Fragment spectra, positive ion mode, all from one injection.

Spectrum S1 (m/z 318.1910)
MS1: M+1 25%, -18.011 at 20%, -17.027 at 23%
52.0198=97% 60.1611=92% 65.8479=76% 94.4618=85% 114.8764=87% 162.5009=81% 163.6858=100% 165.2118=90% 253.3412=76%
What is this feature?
Ion formula probably C15H28NO6+. A better scan would help confirm this. Much of the strong signal is not assigned to this ion. Retention time: 1193 s. Collision energy 30.

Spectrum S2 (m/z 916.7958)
105.0697=36% [C8H9+] 107.0852=44% [C8H11+] 109.1009=34% [C8H13+] 117.0695=32% [C9H9+] 119.0853=44% [C9H11+] 121.1009=51% [C9H13+] 131.0856=48% [C10H11+] 133.1010=43% [C10H13+] 135.1165=30% [C10H15+] 145.1010=31% [C11H13+] 159.1171=28% [C12H15+] 161.1325=28% [C12H17+] 163.1485=26% [C12H19+] 173.1320=26% [C13H17+] 201.1638=52% [C15H21+] 337.2729=34% [C21H37O3+] 597.4877=100% 603.5360=25%
What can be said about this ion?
Ion formula probably C57H106NO7+. The spectrum may be mixed. Retention time: 1193 s. Collision energy 30.

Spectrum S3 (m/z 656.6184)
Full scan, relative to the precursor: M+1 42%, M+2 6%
83.0490=20% [C5H7O+] 85.0646=12% [C5H9O+] 88.1115=6% [C5H14N+] 113.0596=100% [C6H9O2+] 173.0805=36% [C8H13O4+] 228.7775=7% 420.7375=7% 620.2040=7%
Best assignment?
Ion formula probably C40H82NO5+. A better scan would help confirm this. Retention time: 1193 s. Collision energy 30.

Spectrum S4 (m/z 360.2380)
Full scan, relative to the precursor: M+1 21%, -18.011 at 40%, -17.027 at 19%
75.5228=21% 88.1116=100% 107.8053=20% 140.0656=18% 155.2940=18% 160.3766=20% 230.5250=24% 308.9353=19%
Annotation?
Ion formula probably C18H34NO6+. Much of the strong signal is not assigned to this ion. Retention time: 1193 s. Collision energy 30.

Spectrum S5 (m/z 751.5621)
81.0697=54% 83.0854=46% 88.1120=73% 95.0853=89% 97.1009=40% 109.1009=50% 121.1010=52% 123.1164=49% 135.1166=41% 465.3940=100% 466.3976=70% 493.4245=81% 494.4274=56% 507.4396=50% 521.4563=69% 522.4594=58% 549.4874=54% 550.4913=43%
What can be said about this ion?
Low-mass fragments fit 135.1166 C10H15+, 123.1164 C9H15+, 121.1010 C9H13+, 109.1009 C8H13+, 97.1009 C7H13+, 95.0853 C7H11+, 88.1120 C5H14N+, 83.0854 C6H11+, 81.0697 C6H9+. The spectrum may be mixed. Retention time: 1194 s. Collision energy 30.

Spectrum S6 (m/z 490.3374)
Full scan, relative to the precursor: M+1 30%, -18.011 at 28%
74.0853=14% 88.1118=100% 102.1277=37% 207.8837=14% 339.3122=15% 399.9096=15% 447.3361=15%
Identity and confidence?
Tentative formulas, best first: C25H48NO8+ (score 0.57, explains 57%). If C25H48NO8+: fragments: 102.1277 C6H16N+, 88.1118 C5H14N+. Retention time: 1195 s. Collision energy 30.

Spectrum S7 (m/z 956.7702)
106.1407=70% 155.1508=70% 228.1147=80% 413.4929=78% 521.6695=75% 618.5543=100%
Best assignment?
Ion formula probably C62H102NO6+. Much of the strong signal is not assigned to this ion. The spectrum may be mixed. Retention time: 1195 s. Collision energy 30.

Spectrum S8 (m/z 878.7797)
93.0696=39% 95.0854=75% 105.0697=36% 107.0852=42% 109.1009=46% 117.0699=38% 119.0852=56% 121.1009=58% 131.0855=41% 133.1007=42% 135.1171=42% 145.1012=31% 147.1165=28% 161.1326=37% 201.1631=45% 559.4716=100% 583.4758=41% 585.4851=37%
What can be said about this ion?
Low-mass fragments fit 161.1326 C12H17+, 147.1165 C11H15+, 145.1012 C11H13+, 135.1171 C10H15+, 133.1007 C10H13+, 131.0855 C10H11+, 121.1009 C9H13+, 119.0852 C9H11+, 117.0699 C9H9+, 109.1009 C8H13+, 107.0852 C8H11+, 105.0697 C8H9+, 95.0854 C7H11+, 93.0696 C7H9+. The spectrum may be mixed. Retention time: 1195 s. Collision energy 30.

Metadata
Organism: Caenorhabditis elegans
Acquired on: Thermo Orbitrap ID-X Tribrid
Study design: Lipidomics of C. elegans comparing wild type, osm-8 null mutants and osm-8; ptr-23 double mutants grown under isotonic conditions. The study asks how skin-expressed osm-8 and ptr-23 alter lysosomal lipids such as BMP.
Time: day 1 adult
Material: whole worms (day 1 adults)
Medium: NGM plates with OP50, 51 mM NaCl
Method: positive mode lipidomics, C18
Genotype: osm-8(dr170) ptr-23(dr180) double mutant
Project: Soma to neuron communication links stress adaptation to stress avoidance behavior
